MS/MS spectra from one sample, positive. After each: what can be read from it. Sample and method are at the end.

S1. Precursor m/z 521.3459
121.099  53
145.098  57
159.117  70 = C12H15+
161.133  82 = C12H17+
173.132  100 = C13H17+
175.148  51 = C13H19+
185.131  66 = C14H17+
187.149  68 = C14H19+
191.144  45
199.146  50 = C15H19+
201.125  43 = C14H17O+
213.160  55
215.143  47 = C15H19O+
217.159  46 = C15H21O+
221.153  53 = C14H21O2+
409.306  54 = C28H41O2+ (loss of C2H8O5)
437.306  68
467.314  64 = C30H43O4+ (loss of 3 H2O)
Interpretation: Best ion formula, uncertain: C30H49O7+. Observed at 353 s.

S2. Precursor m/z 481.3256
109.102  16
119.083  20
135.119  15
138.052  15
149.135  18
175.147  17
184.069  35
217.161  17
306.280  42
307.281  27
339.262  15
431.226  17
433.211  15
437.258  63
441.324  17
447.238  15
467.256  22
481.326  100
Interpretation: Formula: undetermined. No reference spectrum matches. Observed at 488 s.

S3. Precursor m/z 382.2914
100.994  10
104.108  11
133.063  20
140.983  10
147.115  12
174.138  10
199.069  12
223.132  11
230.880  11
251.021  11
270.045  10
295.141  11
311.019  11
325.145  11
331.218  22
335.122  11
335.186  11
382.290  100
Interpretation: Composition C20H41NNaO4+; not identified further. This ion alone may not settle the call. Observed at 525 s.

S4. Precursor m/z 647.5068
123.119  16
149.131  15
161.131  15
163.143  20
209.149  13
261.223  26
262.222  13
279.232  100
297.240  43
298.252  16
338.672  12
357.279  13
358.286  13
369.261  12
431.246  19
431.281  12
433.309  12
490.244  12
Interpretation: Best ion formula, uncertain: C36H71O9+. Some main peaks are unassigned, so the spectrum may be mixed. Observed at 489 s.

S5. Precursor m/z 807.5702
110.068  9
120.081  8
129.106  7
145.058  7
195.084  7 = C7H15O6+
333.167  7
335.189  7
335.222  10 = C20H31O4+
339.250  33
344.155  8
413.262  83 = C24H38NaO4+
414.268  40
415.279  100
416.287  19
433.276  7
457.375  7
513.314  7 = C29H46NaO6+
516.258  9
Interpretation: Best ion formula, uncertain: C48H80NaO8+. Observed at 429 s.

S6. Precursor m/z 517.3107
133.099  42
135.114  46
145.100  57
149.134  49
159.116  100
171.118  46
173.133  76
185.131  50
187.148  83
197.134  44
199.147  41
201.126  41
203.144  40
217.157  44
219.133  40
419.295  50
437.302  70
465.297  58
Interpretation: Best ion formula, uncertain: C30H45O7+. This scan alone may not settle the call. Observed at 350 s.

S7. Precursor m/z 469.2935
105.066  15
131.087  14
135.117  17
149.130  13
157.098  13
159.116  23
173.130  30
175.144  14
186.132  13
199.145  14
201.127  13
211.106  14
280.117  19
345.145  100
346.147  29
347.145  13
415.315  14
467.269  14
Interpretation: Small ions: 159.116 C12H15+. Formula: undetermined. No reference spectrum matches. Observed at 325 s.

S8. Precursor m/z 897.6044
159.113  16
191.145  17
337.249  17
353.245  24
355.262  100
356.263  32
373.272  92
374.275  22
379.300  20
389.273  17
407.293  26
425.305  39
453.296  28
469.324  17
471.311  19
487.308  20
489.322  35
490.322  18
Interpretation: Formula: undetermined. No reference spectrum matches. Observed at 381 s.

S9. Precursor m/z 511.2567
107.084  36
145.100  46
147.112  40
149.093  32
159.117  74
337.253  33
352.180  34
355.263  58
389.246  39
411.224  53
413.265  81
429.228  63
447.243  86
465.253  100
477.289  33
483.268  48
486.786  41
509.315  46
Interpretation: Small ions: 159.117 C12H15+, 145.100 C11H13+. Ranked ion formulas (unconfirmed): C24H39N4O6S+ 0.12. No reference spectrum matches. Observed at 390 s.

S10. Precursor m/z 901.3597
110.078  4
129.108  4
137.064  4
138.063  6 = C4H9N3NaO+
176.042  4 = C6H7N3NaO2+
183.109  4
279.120  6
281.125  4
303.160  4
410.182  5
499.092  4
596.203  4
623.498  4
638.285  4
829.893  4
899.343  5
899.355  5
901.359  100
Interpretation: Best ion formula, uncertain: C48H54N4NaO12+. This ion alone may not settle the call. Observed at 338 s.

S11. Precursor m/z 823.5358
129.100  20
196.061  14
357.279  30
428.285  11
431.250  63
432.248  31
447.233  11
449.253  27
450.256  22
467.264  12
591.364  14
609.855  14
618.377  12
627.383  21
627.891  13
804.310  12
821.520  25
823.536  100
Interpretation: Formula: undetermined. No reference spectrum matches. Observed at 484 s.

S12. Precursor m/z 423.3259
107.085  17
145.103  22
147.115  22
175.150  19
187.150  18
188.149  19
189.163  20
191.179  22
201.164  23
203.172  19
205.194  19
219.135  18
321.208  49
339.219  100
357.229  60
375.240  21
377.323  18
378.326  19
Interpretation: Small ions: 107.085 C8H11+. Formula: undetermined. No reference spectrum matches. Observed at 582 s.

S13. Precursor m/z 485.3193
105.069  19 = C8H9+
145.103  18
159.117  21 = C12H15+
161.132  23 = C12H17+
185.129  22
187.144  19
189.160  16
199.145  24
219.138  15 = C14H19O2+
229.158  20 = C16H21O+
231.177  19
335.233  30 = C22H32NaO+ (loss of C6H14O4)
353.247  36
359.161  32
360.159  15
371.257  100 = C24H35O3+ (loss of C4H11NaO2)
372.263  16
485.316  27 = precursor
Interpretation: Best ion formula, uncertain: C28H46NaO5+. This scan alone may not settle the call. Observed at 349 s.

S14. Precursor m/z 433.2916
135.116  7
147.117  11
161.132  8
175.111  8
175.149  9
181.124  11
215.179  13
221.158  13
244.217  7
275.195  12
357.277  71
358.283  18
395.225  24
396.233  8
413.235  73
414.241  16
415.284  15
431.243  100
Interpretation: Small ions: 161.132 C12H17+, 147.117 C11H15+, 135.116 C10H15+. Formula: undetermined. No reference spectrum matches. Observed at 486 s.

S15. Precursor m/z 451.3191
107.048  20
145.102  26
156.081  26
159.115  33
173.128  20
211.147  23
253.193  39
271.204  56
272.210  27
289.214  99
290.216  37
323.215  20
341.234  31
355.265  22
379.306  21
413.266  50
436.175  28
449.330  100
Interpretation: Best ion formula, uncertain: C30H43O3+. Some main peaks are unassigned, so the spectrum may be mixed. Observed at 462 s.

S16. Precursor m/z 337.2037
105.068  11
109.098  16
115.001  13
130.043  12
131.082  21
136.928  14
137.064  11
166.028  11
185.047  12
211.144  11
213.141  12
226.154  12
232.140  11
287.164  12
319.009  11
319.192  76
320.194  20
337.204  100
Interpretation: Precursor loses H2O to 319.192. Small ions: 115.001 C4H3O4+. Formula: undetermined. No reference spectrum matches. Observed at 539 s.

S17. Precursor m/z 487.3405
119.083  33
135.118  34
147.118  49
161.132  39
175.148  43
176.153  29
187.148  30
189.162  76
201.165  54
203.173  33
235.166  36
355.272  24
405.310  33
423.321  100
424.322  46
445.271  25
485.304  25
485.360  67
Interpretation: Composition C30H47O5+; not identified further. Observed at 574 s.

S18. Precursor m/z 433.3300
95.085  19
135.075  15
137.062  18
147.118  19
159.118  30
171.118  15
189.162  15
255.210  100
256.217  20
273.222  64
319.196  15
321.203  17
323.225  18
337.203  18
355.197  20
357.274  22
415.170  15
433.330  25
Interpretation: Composition C27H45O4+; not identified further. Observed at 546 s.

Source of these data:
Source: Mus musculus
MS platform: maXis
Preparation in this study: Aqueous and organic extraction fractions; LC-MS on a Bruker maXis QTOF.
Extract: aqueous
Material: stool
Project: Mouse dataset
MassIVE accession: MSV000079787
